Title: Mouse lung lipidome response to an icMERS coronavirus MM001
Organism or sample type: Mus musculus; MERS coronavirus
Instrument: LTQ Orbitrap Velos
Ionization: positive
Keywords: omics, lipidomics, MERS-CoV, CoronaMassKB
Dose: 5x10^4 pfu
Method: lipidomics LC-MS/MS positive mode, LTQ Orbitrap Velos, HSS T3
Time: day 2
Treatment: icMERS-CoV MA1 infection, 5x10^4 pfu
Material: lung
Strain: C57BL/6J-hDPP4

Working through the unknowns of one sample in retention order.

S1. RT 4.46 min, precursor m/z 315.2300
Large [over 25%]: 183.149 [C10H19N2O+]; 315.228 [C16H31N2O4+ (precursor)]
Small [up to 25%]: 101.060 [C5H9O2+]; 112.076 [C6H10NO+]; 115.076 [C6H11O2+]; 138.128 [C9H16N+]; 168.138 [C10H18NO+]; 169.134 [C9H17N2O+]; 170.118 [C9H16NO2+]; 185.165 [C10H21N2O+]
Call: C16H31N2O4+; most likely C16H30N2O4 as [M+H]+. No structure assigned. (p = 0.75)

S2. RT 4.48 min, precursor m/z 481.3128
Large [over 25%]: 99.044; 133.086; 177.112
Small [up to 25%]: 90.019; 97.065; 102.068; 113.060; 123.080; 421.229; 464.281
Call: Unknown.

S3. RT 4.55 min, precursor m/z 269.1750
Large [over 25%]: 109.101 [C8H13+]; 123.117 [C9H15+]; 140.143; 163.148 [C12H19+]; 165.091 [C10H13O2+]; 165.164 [C12H21+]; 181.085 [C10H13O3+]; 209.153 [C13H21O2+]; 251.163 [C15H23O3+]; 269.172
Call: Composition C15H25O4+; not identified further. (p = 0.99)

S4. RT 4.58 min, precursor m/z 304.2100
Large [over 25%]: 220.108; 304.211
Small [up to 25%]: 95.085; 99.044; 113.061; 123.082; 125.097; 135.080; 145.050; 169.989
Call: Fragments with one fitting formula: 95.085 C7H11+.

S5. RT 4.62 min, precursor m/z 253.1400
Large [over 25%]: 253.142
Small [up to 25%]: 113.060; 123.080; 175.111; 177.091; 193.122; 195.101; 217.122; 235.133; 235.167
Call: Unassigned.

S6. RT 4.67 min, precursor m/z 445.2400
Large [over 25%]: 195.099 [C9H16NaO3+]; 253.141 [C12H22NaO4+]; 371.205; 445.241 [C20H38NaO9+ (precursor)]
Small [up to 25%]: 133.086 [C6H13O3+]; 181.083 [C8H14NaO3+]; 183.063 [C7H12NaO4+]; 239.126 [C11H20NaO4+]; 311.183 [C15H28NaO5+]; 313.162 [C14H26NaO6+]
Call: Ion formula probably C20H38NaO9+. (p = 0.69)

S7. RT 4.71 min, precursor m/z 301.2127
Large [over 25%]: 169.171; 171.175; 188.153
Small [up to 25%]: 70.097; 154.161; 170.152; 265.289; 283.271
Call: Neutral losses: C5H8O4 to 169.171. Fragments with one fitting formula: 169.171 C10H21N2+. Formula candidates: C15H29N2O4+ 0.24.

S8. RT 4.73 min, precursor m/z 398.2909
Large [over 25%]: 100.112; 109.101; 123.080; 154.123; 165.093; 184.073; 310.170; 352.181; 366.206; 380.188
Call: Fragments with one fitting formula: 109.101 C8H13+, 100.112 C6H14N+.

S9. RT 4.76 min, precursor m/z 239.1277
Large [over 25%]: 121.101 [C9H13+]; 142.086; 207.099; 239.126 [C13H19O4+ (precursor)]
Small [up to 25%]: 113.060 [C6H9O2+]; 123.081 [C8H11O+]; 139.112 [C9H15O+]; 161.133 [C12H17+]; 179.143; 181.086 [C10H13O3+]
Call: C13H19O4+; most likely C13H18O4 as [M+H]+. No structure assigned. (p = 0.70)

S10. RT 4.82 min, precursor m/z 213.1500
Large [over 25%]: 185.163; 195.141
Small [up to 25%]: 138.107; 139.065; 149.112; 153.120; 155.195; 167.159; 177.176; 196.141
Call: Ion formula probably C12H21O3+. This scan alone may not settle the call. Much of the strong signal is not assigned to this ion.

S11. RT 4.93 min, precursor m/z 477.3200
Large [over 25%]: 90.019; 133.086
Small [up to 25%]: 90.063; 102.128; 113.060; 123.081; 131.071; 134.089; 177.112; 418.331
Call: Fragments with one fitting formula: 102.128 C6H16N+.

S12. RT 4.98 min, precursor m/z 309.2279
Large [over 25%]: 117.091 [C6H13O2+]
Small [up to 25%]: 99.081 [C6H11O+]; 115.075 [C6H11O2+]; 121.102 [C9H13+]; 123.081 [C8H11O+]; 175.133 [C9H19O3+]; 249.147; 251.126; 291.157; 309.231 [C15H33O6+ (precursor)]
Call: C15H33O6+; most likely C15H32O6 as [M+H]+. No structure assigned. (p = 0.83)

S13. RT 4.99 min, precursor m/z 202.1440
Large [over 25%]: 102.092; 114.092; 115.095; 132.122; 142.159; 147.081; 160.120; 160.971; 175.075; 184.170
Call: Ion formula probably C10H20NO3+. This scan alone may not settle the call.

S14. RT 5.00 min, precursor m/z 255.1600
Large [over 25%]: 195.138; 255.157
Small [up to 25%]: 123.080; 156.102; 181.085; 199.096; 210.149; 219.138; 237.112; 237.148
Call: Neutral losses: C2H4O2 to 195.138.

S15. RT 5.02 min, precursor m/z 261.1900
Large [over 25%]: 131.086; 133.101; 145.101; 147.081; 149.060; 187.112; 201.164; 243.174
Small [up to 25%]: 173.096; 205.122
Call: Unknown.

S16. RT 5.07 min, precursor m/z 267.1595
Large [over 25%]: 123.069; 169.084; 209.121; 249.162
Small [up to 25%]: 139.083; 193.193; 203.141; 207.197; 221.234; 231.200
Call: Composition C15H23O4+; not identified further. This scan alone may not settle the call. Much of the strong signal is not assigned to this ion.

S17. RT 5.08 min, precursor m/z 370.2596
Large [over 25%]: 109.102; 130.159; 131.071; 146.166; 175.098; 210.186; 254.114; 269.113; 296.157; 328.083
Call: Ion formula probably C20H36NO5+. This ion alone may not settle the call.

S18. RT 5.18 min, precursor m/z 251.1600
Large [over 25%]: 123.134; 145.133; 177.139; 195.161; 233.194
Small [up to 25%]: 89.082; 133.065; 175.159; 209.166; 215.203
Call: No confident match or formula.

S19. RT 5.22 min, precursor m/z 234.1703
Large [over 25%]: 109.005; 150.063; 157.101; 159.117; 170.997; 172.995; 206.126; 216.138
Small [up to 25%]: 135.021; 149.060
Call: Unassigned.

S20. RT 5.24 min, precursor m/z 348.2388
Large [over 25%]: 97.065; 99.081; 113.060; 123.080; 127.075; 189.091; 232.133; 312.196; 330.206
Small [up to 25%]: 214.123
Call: Formula candidates: C17H34NO6+ 0.32.

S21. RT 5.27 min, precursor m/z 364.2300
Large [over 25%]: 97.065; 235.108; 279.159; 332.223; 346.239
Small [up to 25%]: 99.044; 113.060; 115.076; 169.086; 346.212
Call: No annotation.

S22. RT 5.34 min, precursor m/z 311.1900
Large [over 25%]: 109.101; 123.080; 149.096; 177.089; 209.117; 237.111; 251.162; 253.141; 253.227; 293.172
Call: Fragments with one fitting formula: 109.101 C8H13+.

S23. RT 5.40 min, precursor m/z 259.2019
Large [over 25%]: 146.082 [C6H12NO3+]; 170.118 [C9H16NO2+]; 171.133; 242.121
Small [up to 25%]: 111.135; 114.129 [C7H16N+]; 128.130; 153.115; 169.134 [C9H17N2O+]; 241.194
Call: Ion formula probably C13H27N2O3+. (p = 0.55)

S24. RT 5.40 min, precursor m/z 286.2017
Large [over 25%]: 97.065 [C6H9O+]; 101.060 [C5H9O2+]; 170.118 [C9H16NO2+]; 188.128 [C9H18NO3+]; 286.200 [C15H28NO4+ (precursor)]
Small [up to 25%]: 113.060 [C6H9O2+]; 130.086 [C6H12NO2+]; 140.107 [C8H14NO+]; 141.055 [C7H9O3+]; 154.123 [C9H16NO+]
Call: Ion formula probably C15H28NO4+. (p = 0.69)

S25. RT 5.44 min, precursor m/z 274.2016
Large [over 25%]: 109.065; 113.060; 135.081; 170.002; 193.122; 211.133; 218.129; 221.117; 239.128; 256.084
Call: No confident match or formula.

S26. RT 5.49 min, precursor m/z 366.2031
Large [over 25%]: 251.103 [C12H15N2O4+]; 366.203 [C18H28N3O5+ (precursor)]
Small [up to 25%]: 167.045 [C7H7N2O3+]; 218.093 [C11H12N3O2+]; 234.124 [C12H16N3O2+]; 236.103 [C11H14N3O3+]; 302.151 [C16H20N3O3+]; 320.161 [C16H22N3O4+]; 321.201; 334.177 [C17H24N3O4+]
Call: Ion formula probably C18H28N3O5+. (p = 0.59)

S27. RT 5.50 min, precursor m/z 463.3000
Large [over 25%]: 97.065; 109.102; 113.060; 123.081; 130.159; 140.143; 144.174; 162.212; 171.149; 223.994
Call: Fragments with one fitting formula: 144.174 C9H22N+, 140.143 C9H18N+, 130.159 C8H20N+, 109.102 C8H13+. Formula candidates: C22H43N2O8+ 0.17.

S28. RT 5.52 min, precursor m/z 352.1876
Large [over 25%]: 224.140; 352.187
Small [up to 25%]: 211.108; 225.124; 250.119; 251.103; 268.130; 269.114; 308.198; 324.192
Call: Neutral losses: CO to 324.192. Formula candidates: C17H26N3O5+ 0.35.

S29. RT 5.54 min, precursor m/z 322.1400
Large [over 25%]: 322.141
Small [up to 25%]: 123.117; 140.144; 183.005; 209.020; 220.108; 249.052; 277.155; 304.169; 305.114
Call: Formula candidates: C15H20N3O5+ 0.76. Under C15H20N3O5+: fragment formulas: 305.114 C15H17N2O5+, 249.052 C11H9N2O5+, 220.108 C11H14N3O2+, 209.020 C8H5N2O5+, 123.117 C9H15+.

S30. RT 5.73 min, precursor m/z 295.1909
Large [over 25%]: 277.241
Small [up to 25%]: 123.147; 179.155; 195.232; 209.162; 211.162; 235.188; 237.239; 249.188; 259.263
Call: Composition C17H27O4+; not identified further. This scan alone may not settle the call. Much of the strong signal is not assigned to this ion.
